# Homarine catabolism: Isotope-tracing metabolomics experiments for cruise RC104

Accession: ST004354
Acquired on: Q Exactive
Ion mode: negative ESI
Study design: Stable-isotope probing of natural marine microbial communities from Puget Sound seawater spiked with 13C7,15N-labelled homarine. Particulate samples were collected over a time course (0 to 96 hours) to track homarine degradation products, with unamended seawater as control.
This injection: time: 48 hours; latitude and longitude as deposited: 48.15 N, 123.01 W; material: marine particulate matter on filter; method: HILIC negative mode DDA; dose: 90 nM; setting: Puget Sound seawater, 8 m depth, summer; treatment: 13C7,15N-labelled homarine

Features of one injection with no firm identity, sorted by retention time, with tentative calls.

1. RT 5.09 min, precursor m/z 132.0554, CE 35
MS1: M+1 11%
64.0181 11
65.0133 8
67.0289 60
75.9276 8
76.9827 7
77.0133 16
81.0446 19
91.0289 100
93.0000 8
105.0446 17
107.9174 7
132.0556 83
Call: Precursor loses HCN to 105.0446. Fragments with one fitting formula: 105.0446 C6H5N2-, 91.0289 C5H3N2-. No formula scored well. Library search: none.

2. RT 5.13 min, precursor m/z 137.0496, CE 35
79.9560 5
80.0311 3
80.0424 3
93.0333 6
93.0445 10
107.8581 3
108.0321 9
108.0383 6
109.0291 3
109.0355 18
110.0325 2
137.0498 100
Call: No formula scored well. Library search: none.

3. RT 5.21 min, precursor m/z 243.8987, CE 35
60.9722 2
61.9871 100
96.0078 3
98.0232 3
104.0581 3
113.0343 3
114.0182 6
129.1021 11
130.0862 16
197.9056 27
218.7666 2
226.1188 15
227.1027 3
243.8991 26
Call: No formula scored well. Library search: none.

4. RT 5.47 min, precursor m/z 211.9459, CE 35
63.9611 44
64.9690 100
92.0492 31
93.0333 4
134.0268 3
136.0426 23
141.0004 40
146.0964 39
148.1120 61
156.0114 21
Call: No formula scored well. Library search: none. The spectrum may be mixed.

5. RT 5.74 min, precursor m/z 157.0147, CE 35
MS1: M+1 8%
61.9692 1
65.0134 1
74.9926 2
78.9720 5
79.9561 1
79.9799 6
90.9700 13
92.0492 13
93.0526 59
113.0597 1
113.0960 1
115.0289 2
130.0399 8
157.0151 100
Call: Fragments with one fitting formula: 92.0492 C6H6N-. No formula scored well. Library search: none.

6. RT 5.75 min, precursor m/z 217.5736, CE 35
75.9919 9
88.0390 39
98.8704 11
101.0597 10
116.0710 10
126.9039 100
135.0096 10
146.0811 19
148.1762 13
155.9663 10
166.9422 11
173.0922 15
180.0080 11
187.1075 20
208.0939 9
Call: No formula scored well. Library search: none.

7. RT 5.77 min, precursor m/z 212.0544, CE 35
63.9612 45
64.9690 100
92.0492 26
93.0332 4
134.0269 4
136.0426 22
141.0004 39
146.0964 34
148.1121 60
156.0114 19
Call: Fragments with one fitting formula: 92.0492 C6H6N-. No formula scored well. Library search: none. The spectrum may be mixed.

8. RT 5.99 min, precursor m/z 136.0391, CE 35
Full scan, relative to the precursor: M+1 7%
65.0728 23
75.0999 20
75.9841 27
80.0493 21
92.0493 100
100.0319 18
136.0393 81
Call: Precursor loses CO2 to 92.0493. Fragments with one fitting formula: 92.0493 C6H6N-, 80.0493 C5H6N-. No formula scored well. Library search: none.

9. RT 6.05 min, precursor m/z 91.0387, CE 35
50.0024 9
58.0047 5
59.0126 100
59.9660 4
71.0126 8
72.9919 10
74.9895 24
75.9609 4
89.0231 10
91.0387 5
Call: Precursor loses CH4O to 59.0126. Fragments with one fitting formula: 89.0231 C3H5O3-. No formula scored well. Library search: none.

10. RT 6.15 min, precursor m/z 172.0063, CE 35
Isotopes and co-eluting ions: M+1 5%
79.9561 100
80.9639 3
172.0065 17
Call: Likely inorganic or metal-containing ion. Confidence 0.80.

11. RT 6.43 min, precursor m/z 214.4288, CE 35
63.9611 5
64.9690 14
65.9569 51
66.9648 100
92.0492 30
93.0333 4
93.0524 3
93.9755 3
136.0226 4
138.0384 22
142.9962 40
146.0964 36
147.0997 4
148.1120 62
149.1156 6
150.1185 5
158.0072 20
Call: No formula scored well. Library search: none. The spectrum may be mixed.

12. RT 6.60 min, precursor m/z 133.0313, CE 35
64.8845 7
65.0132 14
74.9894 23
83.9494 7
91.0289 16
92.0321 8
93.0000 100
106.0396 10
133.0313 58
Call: No formula scored well. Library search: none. The spectrum may be mixed.

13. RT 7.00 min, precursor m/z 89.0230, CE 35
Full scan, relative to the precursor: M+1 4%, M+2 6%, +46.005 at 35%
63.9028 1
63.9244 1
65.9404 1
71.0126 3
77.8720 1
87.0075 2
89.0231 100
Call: Precursor loses H2O to 71.0126. Fragments with one fitting formula: 87.0075 C3H3O3-, 71.0126 C3H3O2-. No formula scored well. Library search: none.

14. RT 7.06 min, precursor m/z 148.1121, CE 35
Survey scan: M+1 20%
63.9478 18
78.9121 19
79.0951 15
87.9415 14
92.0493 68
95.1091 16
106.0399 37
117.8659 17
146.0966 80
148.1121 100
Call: Precursor loses C4H8 to 92.0493. Ion C10H14N-, likely [M-H]- of C10H15N; structure open.

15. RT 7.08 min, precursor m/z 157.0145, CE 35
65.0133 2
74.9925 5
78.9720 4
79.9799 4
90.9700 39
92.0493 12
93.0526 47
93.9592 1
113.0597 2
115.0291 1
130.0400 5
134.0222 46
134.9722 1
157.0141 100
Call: Fragments with one fitting formula: 92.0493 C6H6N-. No formula scored well. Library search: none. The spectrum may be mixed.
